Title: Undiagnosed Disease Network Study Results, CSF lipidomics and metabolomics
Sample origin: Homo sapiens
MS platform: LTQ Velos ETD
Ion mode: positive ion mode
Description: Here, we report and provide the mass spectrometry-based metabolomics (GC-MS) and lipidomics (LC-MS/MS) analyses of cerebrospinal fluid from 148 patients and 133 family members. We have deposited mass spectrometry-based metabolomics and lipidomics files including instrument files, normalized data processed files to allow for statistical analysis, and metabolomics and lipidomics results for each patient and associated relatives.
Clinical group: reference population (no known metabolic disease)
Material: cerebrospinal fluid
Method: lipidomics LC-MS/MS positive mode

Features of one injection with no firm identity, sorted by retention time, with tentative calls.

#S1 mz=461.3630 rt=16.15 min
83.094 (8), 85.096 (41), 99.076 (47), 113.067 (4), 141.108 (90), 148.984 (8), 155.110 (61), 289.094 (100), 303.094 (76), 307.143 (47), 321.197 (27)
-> The ion is C29H49O4+. This scan alone may not settle the call. Much of the strong signal is not assigned to this ion.

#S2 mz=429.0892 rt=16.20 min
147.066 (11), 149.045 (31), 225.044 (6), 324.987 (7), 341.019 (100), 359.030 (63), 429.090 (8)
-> Reads as siloxane background ion.

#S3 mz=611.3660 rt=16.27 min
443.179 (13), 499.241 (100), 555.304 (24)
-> Ion formula probably C40H52O3P+.
Candidates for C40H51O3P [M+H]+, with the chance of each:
- CC(C)(C)c1ccc(OP(Oc2ccc(-c3ccccc3)cc2)Oc2ccc(C(C)(C)C)cc2C(C)(C)C)c(C(C)(C)C)c1 (in silico), p=0.10
- not listed, p=0.90
Assigned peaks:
- 443.179 C28H28O3P+
- 499.241 C32H36O3P+
- 555.304 C36H44O3P+ loss of C4H8

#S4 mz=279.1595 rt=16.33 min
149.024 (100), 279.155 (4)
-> Tentatively Dibutyl phthalate, CCCCOC(=O)c1ccccc1C(=O)OCCCC or a related isomer (C16H22O4, [M+H]+).
Candidates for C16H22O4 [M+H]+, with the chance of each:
- Dibutyl phthalate, CCCCOC(=O)c1ccccc1C(=O)OCCCC, p=0.52
- Diisobutyl phthalate, CC(C)COC(=O)c1ccccc1C(=O)OCC(C)C, p=0.07
- Octyl hydrogen phthalate, CCCCCCCCOC(=O)c1ccccc1C(=O)O, p=0.05
- not listed, p=0.36
Assigned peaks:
- 149.024 C8H5O3+

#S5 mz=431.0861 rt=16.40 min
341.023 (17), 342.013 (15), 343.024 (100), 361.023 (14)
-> Candidate ion formulas, none certain: C18H20KN2O8+ 0.23.

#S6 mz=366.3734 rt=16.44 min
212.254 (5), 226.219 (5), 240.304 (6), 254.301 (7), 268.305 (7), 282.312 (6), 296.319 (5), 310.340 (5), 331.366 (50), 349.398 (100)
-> The ion is C24H48NO+. This scan alone may not settle the call. Much of the strong signal is not assigned to this ion.

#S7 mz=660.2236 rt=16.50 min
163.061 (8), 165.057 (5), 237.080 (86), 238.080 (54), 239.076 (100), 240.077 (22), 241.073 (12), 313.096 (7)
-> Candidate ion formulas, none certain: C31H38N3O11S+ 0.17.

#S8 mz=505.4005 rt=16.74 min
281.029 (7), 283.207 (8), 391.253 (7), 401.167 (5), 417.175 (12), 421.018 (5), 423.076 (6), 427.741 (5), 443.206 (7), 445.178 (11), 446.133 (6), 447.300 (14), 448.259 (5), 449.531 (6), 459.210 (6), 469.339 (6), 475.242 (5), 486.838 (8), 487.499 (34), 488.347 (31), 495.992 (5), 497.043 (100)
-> Ion formula probably C30H53N2O4+. This scan alone may not settle the call. Much of the strong signal is not assigned to this ion.

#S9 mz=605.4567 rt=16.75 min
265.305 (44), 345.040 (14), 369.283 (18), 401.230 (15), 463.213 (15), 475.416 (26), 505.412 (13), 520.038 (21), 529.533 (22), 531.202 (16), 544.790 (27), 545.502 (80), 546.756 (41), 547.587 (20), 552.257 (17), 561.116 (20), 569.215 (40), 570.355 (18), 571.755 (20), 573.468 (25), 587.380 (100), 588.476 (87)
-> Ion formula probably C40H61O4+.

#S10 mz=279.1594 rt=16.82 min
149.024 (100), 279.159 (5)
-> Ion C16H23O4+, likely [M+H]+ of C16H22O4; structure open.
Candidates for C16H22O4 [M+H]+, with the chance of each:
- Diisobutyl phthalate, CC(C)COC(=O)c1ccccc1C(=O)OCC(C)C, p=0.30
- Dibutyl phthalate, CCCCOC(=O)c1ccccc1C(=O)OCCCC, p=0.07
- Octyl hydrogen phthalate, CCCCCCCCOC(=O)c1ccccc1C(=O)O, p=0.05
- not listed, p=0.58
Assigned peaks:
- 149.024 C8H5O3+
- 279.159 precursor

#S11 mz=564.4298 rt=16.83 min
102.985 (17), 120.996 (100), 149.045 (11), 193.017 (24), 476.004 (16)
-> Ion C30H62NO6S+, likely [M+NH4]+ of C30H58O6S; structure open.
Candidates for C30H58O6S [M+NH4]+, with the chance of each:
- Propanoic acid, 3,3'-sulfonylbis-, didodecyl ester, CCCCCCCCCCCCOC(=O)CCS(=O)(=O)CCC(=O)OCCCCCCCCCCCC, p=0.46
- not listed, p=0.54
Assigned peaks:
- 102.985 C3H3O2S+
- 120.996 C3H5O3S+
- 149.045 C5H9O5+
- 193.017 C6H9O5S+

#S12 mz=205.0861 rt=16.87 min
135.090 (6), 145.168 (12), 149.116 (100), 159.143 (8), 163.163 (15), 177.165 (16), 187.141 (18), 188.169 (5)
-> Ion formula probably C12H13O3+. This scan alone may not settle the call. Much of the strong signal is not assigned to this ion.

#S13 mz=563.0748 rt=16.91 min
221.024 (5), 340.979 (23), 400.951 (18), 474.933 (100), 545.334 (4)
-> Reads as inorganic or metal-containing ion. This scan alone may not settle the call.

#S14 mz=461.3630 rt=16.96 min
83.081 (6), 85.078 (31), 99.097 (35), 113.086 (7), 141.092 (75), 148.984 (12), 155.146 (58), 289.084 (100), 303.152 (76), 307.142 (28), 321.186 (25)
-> The ion is C29H49O4+. This scan alone may not settle the call. Much of the strong signal is not assigned to this ion.

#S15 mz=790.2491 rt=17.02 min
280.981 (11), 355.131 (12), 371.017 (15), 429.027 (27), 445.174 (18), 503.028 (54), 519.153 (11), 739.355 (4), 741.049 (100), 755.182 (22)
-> Reads as siloxane background ion. This scan alone may not settle the call.

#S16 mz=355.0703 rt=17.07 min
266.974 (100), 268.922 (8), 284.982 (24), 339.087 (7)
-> Reads as inorganic or metal-containing ion.

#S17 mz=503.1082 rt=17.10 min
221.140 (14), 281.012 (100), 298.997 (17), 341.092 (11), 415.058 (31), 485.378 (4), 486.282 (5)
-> Reads as siloxane background ion. This scan alone may not settle the call.

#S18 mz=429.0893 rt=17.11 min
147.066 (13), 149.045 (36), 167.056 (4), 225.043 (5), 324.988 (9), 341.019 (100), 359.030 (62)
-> Reads as siloxane background ion.

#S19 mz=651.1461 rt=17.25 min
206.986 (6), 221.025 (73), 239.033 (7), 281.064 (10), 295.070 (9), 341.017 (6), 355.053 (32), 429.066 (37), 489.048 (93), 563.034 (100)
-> Reads as siloxane background ion. This scan alone may not settle the call.

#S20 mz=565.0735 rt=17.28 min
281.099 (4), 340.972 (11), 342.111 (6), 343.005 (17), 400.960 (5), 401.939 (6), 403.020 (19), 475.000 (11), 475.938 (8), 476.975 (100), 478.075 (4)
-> Reads as siloxane background ion. This scan alone may not settle the call.

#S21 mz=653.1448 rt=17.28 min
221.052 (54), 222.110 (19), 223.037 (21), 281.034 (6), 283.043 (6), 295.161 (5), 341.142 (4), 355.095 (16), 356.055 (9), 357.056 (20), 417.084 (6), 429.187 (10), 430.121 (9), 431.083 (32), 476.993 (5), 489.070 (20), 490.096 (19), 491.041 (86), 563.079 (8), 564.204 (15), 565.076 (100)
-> Reads as siloxane background ion. This scan alone may not settle the call.

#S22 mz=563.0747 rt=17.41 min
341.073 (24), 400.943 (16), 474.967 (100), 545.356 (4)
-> Reads as inorganic or metal-containing ion. This scan alone may not settle the call.
